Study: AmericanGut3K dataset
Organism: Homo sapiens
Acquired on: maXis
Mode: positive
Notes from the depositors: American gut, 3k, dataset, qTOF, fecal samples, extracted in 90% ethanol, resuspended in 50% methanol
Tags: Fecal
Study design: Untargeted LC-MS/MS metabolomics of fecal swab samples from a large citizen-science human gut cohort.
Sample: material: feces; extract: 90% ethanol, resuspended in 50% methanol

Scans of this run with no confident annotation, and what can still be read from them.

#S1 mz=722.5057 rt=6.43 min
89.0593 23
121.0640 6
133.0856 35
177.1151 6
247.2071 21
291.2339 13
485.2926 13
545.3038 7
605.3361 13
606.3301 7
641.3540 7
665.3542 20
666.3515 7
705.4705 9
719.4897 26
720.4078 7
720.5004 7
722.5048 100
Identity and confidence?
Tentatively CCCCCCCCCc1ccc(OCCOCCOCCOCCOCCOCCOCCOCCOCCOCCOCCO)cc1 or a related isomer (C37H68O12, [M+NH4]+).

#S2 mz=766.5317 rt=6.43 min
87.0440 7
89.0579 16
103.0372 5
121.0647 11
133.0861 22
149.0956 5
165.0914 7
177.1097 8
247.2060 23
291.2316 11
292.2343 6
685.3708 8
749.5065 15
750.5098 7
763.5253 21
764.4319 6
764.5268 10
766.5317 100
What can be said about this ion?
C39H76NO13+; most likely C39H72O13 as [M+NH4]+. No structure assigned.
Peak formulas, by exact mass: m/z 87.0440 C4H7O2+; m/z 121.0647 C8H9O+; m/z 133.0861 C6H13O3+; m/z 149.0956 C10H13O+; m/z 165.0914 C10H13O2+; m/z 247.2060 C17H27O+; m/z 291.2316 C19H31O2+; m/z 749.5065 C39H73O13+ (loss of NH3); m/z 766.5317 C39H76NO13+ (precursor)
Ranked candidates for C39H72O13 [M+NH4]+: CCCCCCCCCc1ccc(OCCOCCOCCOCCOCCOCCOCCOCCOCCOCCOCCOCCO)cc1: 0.47; something else: 0.53

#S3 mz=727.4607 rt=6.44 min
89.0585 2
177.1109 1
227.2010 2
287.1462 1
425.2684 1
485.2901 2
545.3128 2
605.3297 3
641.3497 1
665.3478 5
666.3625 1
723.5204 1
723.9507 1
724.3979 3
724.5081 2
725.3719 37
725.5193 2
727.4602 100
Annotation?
Composition C37H68NaO12+; not identified further. This ion alone may not settle the call.

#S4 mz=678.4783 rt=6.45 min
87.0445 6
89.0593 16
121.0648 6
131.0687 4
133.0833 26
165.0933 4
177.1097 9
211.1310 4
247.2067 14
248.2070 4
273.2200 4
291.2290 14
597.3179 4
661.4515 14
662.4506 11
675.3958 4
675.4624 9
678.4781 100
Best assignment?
Composition C35H68NO11+; not identified further. A better scan would help confirm this.

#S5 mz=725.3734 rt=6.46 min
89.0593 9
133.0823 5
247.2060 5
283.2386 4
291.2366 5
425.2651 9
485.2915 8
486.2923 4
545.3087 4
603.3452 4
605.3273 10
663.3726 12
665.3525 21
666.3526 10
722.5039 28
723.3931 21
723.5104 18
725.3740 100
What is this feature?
Tentative composition C35H58NaO14+. A better scan would help confirm this.
Peak formulas, by exact mass: m/z 89.0593 C4H9O2+; m/z 247.2060 C17H27O+; m/z 425.2651 C25H38NaO4+; m/z 485.2915 C22H45O11+; m/z 486.2923 C27H43NaO6+•; m/z 545.3087 C29H46NaO8+ (loss of C6H12O6); m/z 603.3452 C32H52NaO9+ (loss of C3H6O5); m/z 663.3726 C34H56NaO11+ (loss of CH2O3); m/z 725.3740 C35H58NaO14+ (precursor)

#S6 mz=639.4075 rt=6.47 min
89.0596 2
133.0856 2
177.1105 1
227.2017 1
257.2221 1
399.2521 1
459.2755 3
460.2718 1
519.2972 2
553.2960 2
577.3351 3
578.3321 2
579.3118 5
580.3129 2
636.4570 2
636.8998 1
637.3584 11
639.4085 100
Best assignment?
Composition C33H60NaO10+; not identified further. This ion alone may not settle the call.

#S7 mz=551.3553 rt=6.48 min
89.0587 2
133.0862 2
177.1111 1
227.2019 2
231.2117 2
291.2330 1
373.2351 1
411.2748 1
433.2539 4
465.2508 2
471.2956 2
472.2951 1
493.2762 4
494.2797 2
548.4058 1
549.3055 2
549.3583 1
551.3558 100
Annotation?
Tentative composition C29H52NaO8+. This ion alone may not settle the call.
Peak formulas, by exact mass: m/z 231.2117 C17H27+; m/z 291.2330 C19H31O2+; m/z 373.2351 C21H34NaO4+ (loss of C8H18O4); m/z 411.2748 C23H39O6+ (loss of C6H13NaO2); m/z 433.2539 C23H38NaO6+ (loss of C6H14O2); m/z 471.2956 C25H43O8+ (loss of C4H9Na); m/z 493.2762 C25H42NaO8+ (loss of C4H10); m/z 551.3558 C29H52NaO8+ (precursor)

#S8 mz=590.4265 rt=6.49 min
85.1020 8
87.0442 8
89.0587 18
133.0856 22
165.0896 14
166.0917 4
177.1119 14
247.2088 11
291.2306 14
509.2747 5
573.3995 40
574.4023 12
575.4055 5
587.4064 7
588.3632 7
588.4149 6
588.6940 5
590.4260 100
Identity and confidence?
C31H60NO9+; most likely C31H56O9 as [M+NH4]+. No structure assigned.
Peak formulas, by exact mass: m/z 85.1020 C6H13+; m/z 87.0442 C4H7O2+; m/z 291.2306 C19H31O2+; m/z 573.3995 C31H57O9+ (loss of NH3); m/z 590.4260 C31H60NO9+ (precursor)
Ranked candidates for C31H56O9 [M+NH4]+: CCCCCCC(C)(C)c1ccc(OCCOCCOCCOCCOCCOCCOCCOCCO)cc1: 0.19; CCCCCCCCCc1ccc(OCCOCCOCCOCCOCCOCCOCCOCCO)cc1: 0.18; something else: 0.63

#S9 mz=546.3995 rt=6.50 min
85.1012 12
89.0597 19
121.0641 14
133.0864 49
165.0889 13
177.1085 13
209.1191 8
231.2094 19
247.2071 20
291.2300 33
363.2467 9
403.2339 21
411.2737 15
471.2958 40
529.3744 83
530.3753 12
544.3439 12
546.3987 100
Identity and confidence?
C29H56NO8+; most likely C29H52O8 as [M+NH4]+. No structure assigned. Class: Phenol ethers.
Peak formulas, by exact mass: m/z 85.1012 C6H13+; m/z 121.0641 C8H9O+; m/z 231.2094 C17H27+; m/z 291.2300 C19H31O2+; m/z 403.2339 C20H35O8+ (loss of C9H21N); m/z 529.3744 C29H53O8+ (loss of NH3); m/z 546.3987 C29H56NO8+ (precursor)
Ranked candidates for C29H52O8 [M+NH4]+: CCCCCCCCCc1ccc(OCCOCCOCCOCCOCCOCCOCCO)cc1: 0.45; CCCCCCCCCc1ccccc1OCCOCCOCCOCCOCCOCCOCCO: 0.05; something else: 0.50

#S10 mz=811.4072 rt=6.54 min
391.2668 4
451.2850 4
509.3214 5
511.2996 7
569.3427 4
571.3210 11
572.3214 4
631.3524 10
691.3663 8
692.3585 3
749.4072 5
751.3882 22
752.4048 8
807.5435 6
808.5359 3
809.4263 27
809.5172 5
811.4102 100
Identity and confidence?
Tentative composition C39H64NaO16+. A better scan would help confirm this.
Peak formulas, by exact mass: m/z 391.2668 C20H39O7+; m/z 509.3214 C30H46NaO5+; m/z 511.2996 C29H44NaO6+; m/z 569.3427 C32H50NaO7+; m/z 571.3210 C31H48NaO8+; m/z 631.3524 C28H55O15+ (loss of C11H9NaO); m/z 749.4072 C38H62NaO13+ (loss of CH2O3); m/z 811.4102 C39H64NaO16+ (precursor)

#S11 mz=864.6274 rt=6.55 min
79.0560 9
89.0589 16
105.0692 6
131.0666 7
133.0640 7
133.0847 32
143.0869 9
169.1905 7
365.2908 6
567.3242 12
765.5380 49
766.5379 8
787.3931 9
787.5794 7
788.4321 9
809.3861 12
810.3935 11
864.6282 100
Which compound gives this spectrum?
Tentatively CCCCCCCCCCCCOCCOCCOCCOCCOCCOCCOCCOCCOCCOCCOCCOCCOCCOCCOCCO or a related isomer (C42H86O16, [M+NH4]+). A better scan would help confirm this.
Peak formulas, by exact mass: m/z 89.0589 C4H9O2+; m/z 105.0692 C8H9+; m/z 133.0640 C9H9O+; m/z 133.0847 C6H13O3+; m/z 365.2908 C19H41O6+; m/z 765.5380 C40H77O13+ (loss of C2H13NO3); m/z 787.5794 C40H83O14+ (loss of C2H7NO2); m/z 864.6282 C42H90NO16+ (precursor)
Ranked candidates for C42H86O16 [M+NH4]+: CCCCCCCCCCCCOCCOCCOCCOCCOCCOCCOCCOCCOCCOCCOCCOCCOCCOCCOCCO: 0.66; something else: 0.34

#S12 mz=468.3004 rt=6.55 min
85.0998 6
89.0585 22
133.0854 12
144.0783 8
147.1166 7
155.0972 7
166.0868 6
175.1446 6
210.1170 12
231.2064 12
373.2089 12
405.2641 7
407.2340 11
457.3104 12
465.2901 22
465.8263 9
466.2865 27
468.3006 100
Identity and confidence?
Small ions: 166.0868 C9H12NO2+, 147.1166 C11H15+, 89.0585 C4H9O2+. Commonly read as 89.0585 (polyethylene glycol unit), though other structures fit.

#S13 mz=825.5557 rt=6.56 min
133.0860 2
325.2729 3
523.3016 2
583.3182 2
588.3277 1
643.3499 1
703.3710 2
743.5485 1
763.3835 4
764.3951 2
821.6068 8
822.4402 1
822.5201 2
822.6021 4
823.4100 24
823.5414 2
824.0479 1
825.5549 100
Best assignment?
Tentative composition C40H82NaO15+. This ion alone may not settle the call.

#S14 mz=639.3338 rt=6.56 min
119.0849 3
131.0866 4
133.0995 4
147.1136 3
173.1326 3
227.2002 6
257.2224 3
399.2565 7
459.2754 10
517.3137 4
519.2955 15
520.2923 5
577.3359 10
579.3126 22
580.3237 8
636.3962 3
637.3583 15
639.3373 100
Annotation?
Tentative composition C31H52NaO12+. A better scan would help confirm this.
Peak formulas, by exact mass: m/z 119.0849 C9H11+; m/z 173.1326 C13H17+; m/z 227.2002 C14H27O2+; m/z 399.2565 C18H39O9+; m/z 519.2955 C29H43O8+ (loss of C2H9NaO4); m/z 577.3359 C30H50NaO9+ (loss of CH2O3); m/z 579.3126 C29H48NaO10+ (loss of C2H4O2); m/z 639.3373 C31H52NaO12+ (precursor)

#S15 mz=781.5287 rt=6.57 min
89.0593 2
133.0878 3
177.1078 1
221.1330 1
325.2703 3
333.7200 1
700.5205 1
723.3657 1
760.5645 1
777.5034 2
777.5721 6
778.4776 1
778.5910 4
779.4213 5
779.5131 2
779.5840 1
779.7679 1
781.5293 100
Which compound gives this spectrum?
Tentative composition C38H78NaO14+. This ion alone may not settle the call.

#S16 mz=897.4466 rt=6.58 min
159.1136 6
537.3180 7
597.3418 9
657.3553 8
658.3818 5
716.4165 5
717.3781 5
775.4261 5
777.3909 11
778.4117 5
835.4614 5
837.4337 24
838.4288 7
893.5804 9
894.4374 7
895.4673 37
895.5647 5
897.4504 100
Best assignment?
Precursor loses C6H12O6 to 717.3781.

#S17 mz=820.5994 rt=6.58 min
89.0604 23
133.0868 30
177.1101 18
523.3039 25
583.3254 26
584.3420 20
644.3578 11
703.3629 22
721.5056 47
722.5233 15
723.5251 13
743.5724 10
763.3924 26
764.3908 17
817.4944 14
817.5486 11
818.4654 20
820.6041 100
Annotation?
Small ions: 89.0604 C4H9O2+. Commonly read as 89.0604 (polyethylene glycol unit), though other structures fit.

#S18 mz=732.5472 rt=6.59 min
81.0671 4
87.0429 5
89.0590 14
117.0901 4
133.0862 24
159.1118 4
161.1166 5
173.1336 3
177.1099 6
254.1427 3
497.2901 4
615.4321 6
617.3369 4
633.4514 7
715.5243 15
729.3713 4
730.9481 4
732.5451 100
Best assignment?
Tentative composition C36H78NO13+. A better scan would help confirm this.

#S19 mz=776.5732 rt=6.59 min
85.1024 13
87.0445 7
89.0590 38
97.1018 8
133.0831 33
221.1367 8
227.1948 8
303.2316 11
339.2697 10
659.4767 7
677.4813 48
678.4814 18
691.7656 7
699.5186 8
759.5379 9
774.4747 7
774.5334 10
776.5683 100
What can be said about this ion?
Tentative composition C38H82NO14+. A better scan would help confirm this.
Peak formulas, by exact mass: m/z 87.0445 C4H7O2+; m/z 89.0590 C4H9O2+; m/z 97.1018 C7H13+; m/z 221.1367 C10H21O5+; m/z 303.2316 C20H31O2+; m/z 339.2697 C24H35O+; m/z 677.4813 C36H69O11+ (loss of C2H13NO3); m/z 678.4814 C35H68NO11+ (loss of C3H14O3); m/z 776.5683 C38H82NO14+ (precursor)

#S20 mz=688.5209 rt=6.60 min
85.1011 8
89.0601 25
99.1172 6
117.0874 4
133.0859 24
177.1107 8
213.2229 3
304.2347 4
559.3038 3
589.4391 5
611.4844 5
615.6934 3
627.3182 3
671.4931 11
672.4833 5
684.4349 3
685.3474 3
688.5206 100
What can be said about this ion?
C34H74NO12+; most likely C34H70O12 as [M+NH4]+. No structure assigned.
Peak formulas, by exact mass: m/z 85.1011 C6H13+; m/z 89.0601 C4H9O2+; m/z 99.1172 C7H15+; m/z 133.0859 C6H13O3+; m/z 671.4931 C34H71O12+ (loss of NH3); m/z 688.5206 C34H74NO12+ (precursor)
Ranked candidates for C34H70O12 [M+NH4]+: CCCCCCCCCCCCOCCOCCOCCOCCOCCOCCOCCOCCOCCOCCOCCO: 0.18; something else: 0.82

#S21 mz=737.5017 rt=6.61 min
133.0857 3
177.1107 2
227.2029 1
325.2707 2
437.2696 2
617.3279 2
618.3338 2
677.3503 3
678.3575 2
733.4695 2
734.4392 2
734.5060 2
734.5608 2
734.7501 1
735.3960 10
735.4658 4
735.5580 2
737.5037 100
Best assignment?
Tentative composition C36H74NaO13+. This ion alone may not settle the call.

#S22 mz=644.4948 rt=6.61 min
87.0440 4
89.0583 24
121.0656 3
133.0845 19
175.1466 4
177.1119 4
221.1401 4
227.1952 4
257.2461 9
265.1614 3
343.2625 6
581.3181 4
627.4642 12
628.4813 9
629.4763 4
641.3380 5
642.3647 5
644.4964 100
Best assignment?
Composition C32H70NO11+; not identified further. A better scan would help confirm this.

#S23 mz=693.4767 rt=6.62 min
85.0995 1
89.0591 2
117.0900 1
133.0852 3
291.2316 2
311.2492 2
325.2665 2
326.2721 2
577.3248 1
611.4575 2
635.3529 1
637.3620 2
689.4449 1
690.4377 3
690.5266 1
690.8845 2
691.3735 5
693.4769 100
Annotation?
Tentative composition C36H69O12+. A better scan would help confirm this.

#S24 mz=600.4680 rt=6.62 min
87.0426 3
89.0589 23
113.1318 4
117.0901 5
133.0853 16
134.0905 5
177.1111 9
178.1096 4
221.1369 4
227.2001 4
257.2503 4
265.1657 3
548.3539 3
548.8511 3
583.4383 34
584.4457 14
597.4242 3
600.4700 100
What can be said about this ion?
Tentatively Polidocanol, CCCCCCCCCCCCOCCOCCOCCOCCOCCOCCOCCOCCOCCO or a related isomer (C30H62O10, [M+NH4]+).
Peak formulas, by exact mass: m/z 89.0589 C4H9O2+; m/z 113.1318 C8H17+; m/z 117.0901 C6H13O2+; m/z 133.0853 C6H13O3+; m/z 221.1369 C10H21O5+; m/z 227.2001 C14H27O2+; m/z 265.1657 C12H25O6+; m/z 583.4383 C30H63O10+ (loss of NH3); m/z 600.4700 C30H66NO10+ (precursor)
Ranked candidates for C30H62O10 [M+NH4]+: Polidocanol, CCCCCCCCCCCCOCCOCCOCCOCCOCCOCCOCCOCCOCCO: 0.62; something else: 0.38

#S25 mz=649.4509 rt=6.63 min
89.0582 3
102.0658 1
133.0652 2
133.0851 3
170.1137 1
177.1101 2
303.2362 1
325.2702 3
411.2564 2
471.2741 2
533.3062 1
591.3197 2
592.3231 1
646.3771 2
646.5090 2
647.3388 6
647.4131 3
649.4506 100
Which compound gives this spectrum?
Tentative composition C32H66NaO11+. A better scan would help confirm this.
